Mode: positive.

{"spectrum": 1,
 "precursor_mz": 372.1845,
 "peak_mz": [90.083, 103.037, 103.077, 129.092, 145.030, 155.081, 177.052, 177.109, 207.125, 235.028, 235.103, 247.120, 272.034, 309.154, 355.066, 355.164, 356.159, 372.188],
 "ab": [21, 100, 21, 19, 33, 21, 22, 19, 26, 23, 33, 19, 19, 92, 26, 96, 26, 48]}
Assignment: Tentative composition C14H30NO10+. This spectrum alone may not be enough to confirm it. Some main peaks are unassigned, so the spectrum may be mixed. It comes off at 1.7 min.

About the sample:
Organism or sample type: Citrus sinensis
Mass spectrometer: maXis 4G
Material: leaf
Extract: ethanol (100%)
Study: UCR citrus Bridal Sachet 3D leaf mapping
Keywords: citrus, orange, HLB, greening, leaf
Repository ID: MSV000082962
